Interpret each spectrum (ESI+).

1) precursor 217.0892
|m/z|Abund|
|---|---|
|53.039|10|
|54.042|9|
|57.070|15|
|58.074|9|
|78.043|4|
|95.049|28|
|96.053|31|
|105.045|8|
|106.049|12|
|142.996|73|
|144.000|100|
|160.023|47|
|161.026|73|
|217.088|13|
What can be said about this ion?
Reads as magnesium adduct ion (MgC4H16N3O4Na+). (p = 0.55). It comes off at 14.4 min. Energy setting: 30.

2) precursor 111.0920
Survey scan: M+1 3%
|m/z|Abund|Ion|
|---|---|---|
|63.896|1||
|70.065|23|C4H8N+ loss of C2H3N|
|111.092|100|precursor|
Which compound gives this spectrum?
Ion formula probably C6H11N2+. (p = 0.66). It comes off at 14.4 min. Energy setting: 30.

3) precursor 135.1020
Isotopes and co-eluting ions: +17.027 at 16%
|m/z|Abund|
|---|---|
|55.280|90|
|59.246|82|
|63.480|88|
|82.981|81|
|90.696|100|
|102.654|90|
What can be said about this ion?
Composition C6H15O3+; not identified further. A better scan would help confirm this. Some main peaks are unassigned, so the spectrum may be mixed. It comes off at 14.4 min. Energy setting: 30.

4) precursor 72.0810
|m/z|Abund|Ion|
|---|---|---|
|55.055|19|C4H7+ loss of NH3|
|57.058|4||
|57.072|2||
|59.386|2||
|72.081|100|precursor|
Best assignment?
Composition C4H10N+; not identified further. (p = 1.00). It comes off at 14.4 min. Energy setting: 30.

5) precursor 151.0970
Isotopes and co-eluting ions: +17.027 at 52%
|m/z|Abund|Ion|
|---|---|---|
|60.285|6||
|75.948|7||
|89.060|100|C4H9O2+ loss of C2H6O2|
|107.404|6||
|117.045|5||
Annotation?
Ion C6H15O4+, likely [M+H]+ of C6H14O4; structure open. (p = 0.84). It comes off at 14.5 min. Energy setting: 30.
Chance of each structure for C6H14O4 [M+H]+: Triethylene glycol, OCCOCCOCCO: 0.41 | something else: 0.59

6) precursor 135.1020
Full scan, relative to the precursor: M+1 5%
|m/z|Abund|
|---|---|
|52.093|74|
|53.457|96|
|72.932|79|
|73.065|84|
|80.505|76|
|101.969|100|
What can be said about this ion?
Ion C6H15O3+, likely [M+H]+ of C6H14O3; structure open. Some main peaks are unassigned, so the spectrum may be mixed. It comes off at 14.5 min. Energy setting: 30.

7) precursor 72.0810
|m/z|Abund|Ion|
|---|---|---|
|55.055|22|C4H7+ loss of NH3|
|57.058|4||
|57.359|2||
|58.914|2||
|61.206|2||
|64.724|2||
|70.355|2||
|72.081|100|precursor|
Annotation?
Composition C4H10N+; not identified further. (p = 1.00). It comes off at 14.5 min. Energy setting: 30.

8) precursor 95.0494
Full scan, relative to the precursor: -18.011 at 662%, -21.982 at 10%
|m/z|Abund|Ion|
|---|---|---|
|64.772|15||
|67.054|18|C5H7+ loss of CO|
|95.050|100|precursor|
Best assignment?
Tentatively Phenol, Oc1ccccc1 (C6H6O, [M+H]+). A better scan would help confirm this. (p = 0.64). It comes off at 14.5 min. Energy setting: 30.
Chance of each structure for C6H6O [M+H]+: Phenol, Oc1ccccc1: 0.64 | bicyclo[2.2.0]hex-5-en-2-one, O=C1CC2C=CC12: 0.03 | something else: 0.33

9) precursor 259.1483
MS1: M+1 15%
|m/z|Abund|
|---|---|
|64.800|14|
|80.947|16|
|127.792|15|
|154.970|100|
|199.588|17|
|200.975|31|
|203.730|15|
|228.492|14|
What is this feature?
Reads as inorganic or metal-containing ion. (p = 0.80). It comes off at 14.5 min. Energy setting: 30.

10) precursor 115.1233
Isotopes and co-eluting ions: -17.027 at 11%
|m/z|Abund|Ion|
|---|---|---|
|55.055|9|C4H7+ loss of C2H8N2|
|72.081|100|C4H10N+ loss of C2H5N|
|75.124|7||
|83.374|7||
|94.575|7||
Best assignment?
Ion C6H15N2+, likely [M+H]+ of C6H14N2; structure open. (p = 0.73). It comes off at 14.5 min. Energy setting: 30.

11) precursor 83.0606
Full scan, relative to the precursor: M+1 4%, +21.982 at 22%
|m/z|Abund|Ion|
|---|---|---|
|55.055|1||
|56.050|1|C3H6N+ loss of HCN|
|83.061|100|precursor|
Identity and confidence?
Ion C4H7N2+, likely [M+H]+ of C4H6N2; structure open. (p = 0.93). It comes off at 14.5 min. Energy setting: 30.
Chance of each structure for C4H6N2 [M+H]+: Fomepizole, Cc1cn[nH]c1: 0.35 | 4-methylimidazole, Cc1cnc[nH]1: 0.05 | N-methylpyrazole, Cn1cccn1: 0.04 | 5-methyl-1H-pyrazole, Cc1ccn[nH]1: 0.03 | 1-Methylimidazole, Cn1ccnc1: 0.03 | something else: 0.50

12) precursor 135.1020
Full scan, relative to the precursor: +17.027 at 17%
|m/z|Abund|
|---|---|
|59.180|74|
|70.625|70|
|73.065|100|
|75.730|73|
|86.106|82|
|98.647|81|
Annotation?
Composition C6H15O3+; not identified further. A better scan would help confirm this. Some main peaks are unassigned, so the spectrum may be mixed. It comes off at 14.5 min. Energy setting: 30.

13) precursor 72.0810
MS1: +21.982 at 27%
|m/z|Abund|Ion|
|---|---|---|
|55.055|26|C4H7+ loss of NH3|
|57.058|3||
|62.606|2||
|62.610|2||
|65.037|2||
|69.882|2||
|72.081|100|precursor|
Annotation?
Composition C4H10N+; not identified further. (p = 1.00). It comes off at 14.5 min. Energy setting: 30.

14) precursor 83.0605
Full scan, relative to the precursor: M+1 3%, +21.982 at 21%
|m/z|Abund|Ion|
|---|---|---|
|55.055|1||
|56.050|1|C3H6N+ loss of HCN|
|83.061|100|precursor|
Best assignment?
Ion C4H7N2+, likely [M+H]+ of C4H6N2; structure open. (p = 0.93). It comes off at 14.6 min. Energy setting: 30.
Chance of each structure for C4H6N2 [M+H]+: Fomepizole, Cc1cn[nH]c1: 0.35 | 4-methylimidazole, Cc1cnc[nH]1: 0.05 | N-methylpyrazole, Cn1cccn1: 0.04 | 5-methyl-1H-pyrazole, Cc1ccn[nH]1: 0.03 | 1-Methylimidazole, Cn1ccnc1: 0.03 | something else: 0.50

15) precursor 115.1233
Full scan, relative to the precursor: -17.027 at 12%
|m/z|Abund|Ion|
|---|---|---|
|54.637|8||
|55.054|8|C4H7+ loss of C2H8N2|
|72.081|100|C4H10N+ loss of C2H5N|
|92.335|9||
Identity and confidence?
Ion C6H15N2+, likely [M+H]+ of C6H14N2; structure open. (p = 0.73). It comes off at 14.6 min. Energy setting: 30.

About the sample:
Sample origin: Homo sapiens
MS platform: Thermo Q Exactive Plus Orbitrap
Run details: time: time point 5; material: jejunum lumen supernatant; method: HILIC, positive mode; factor: Time point 5
Data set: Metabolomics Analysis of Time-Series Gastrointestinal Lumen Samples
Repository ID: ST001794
